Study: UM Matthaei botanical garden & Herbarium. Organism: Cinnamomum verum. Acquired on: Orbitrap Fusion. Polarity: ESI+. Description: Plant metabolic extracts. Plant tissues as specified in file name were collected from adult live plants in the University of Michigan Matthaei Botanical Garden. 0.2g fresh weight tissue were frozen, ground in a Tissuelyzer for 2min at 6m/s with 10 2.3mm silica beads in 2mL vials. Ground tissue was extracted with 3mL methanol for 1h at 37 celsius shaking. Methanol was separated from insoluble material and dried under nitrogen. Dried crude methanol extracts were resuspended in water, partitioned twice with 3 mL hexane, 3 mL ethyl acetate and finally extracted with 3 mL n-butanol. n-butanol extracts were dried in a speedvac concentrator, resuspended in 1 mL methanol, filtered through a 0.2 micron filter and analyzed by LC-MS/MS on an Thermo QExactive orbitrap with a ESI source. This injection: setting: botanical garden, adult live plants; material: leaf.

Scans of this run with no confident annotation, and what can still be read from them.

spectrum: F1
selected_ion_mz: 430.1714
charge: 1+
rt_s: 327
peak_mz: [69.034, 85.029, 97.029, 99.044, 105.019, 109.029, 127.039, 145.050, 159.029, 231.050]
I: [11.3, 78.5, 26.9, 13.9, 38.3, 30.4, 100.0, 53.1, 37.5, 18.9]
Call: Tentatively C=CCc1ccc(OC2OC(COC(=O)CC(=O)O)C(O)C(O)C2O)c(OC)c1 or a related isomer (C19H24O10, [M+NH4]+).
Ranked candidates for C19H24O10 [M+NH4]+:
- C=CCc1ccc(OC2OC(COC(=O)CC(=O)O)C(O)C(O)C2O)c(OC)c1 (26%)
- not listed (74%)
Peak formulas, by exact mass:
- 69.034 C4H5O+
- 85.029 C4H5O2+
- 97.029 C5H5O2+
- 99.044 C5H7O2+
- 105.019 C3H5O4+
- 109.029 C6H5O2+
- 127.039 C6H7O3+
- 145.050 C6H9O4+
- 159.029 C6H7O5+
- 231.050 C9H11O7+ loss of C10H17NO3

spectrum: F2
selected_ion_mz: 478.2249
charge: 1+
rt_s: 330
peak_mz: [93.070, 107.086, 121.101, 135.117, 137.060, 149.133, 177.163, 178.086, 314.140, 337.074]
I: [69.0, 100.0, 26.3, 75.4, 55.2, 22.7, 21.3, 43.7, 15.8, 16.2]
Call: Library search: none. Formula candidates: C25H36NO6S+ (94% of fragment height). If right, neutral C25H35NO6S, [M+H]+. Assuming C25H36NO6S+: fragments: 337.074 C16H17O6S+, 314.140 C18H20NO4+, 178.086 C10H12NO2+, 177.163 C13H21+, 149.133 C11H17+, 137.060 C8H9O2+, 135.117 C10H15+, 121.101 C9H13+, 107.086 C8H11+, 93.070 C7H9+.

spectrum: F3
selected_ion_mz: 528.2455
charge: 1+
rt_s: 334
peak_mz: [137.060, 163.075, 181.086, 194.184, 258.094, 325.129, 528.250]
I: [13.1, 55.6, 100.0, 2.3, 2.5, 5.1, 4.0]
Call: Ion formula probably C25H38NO11+.
Peak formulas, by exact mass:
- 137.060 C8H9O2+
- 163.075 C10H11O2+
- 181.086 C10H13O3+
- 325.129 C16H21O7+
- 528.250 C25H38NO11+ precursor
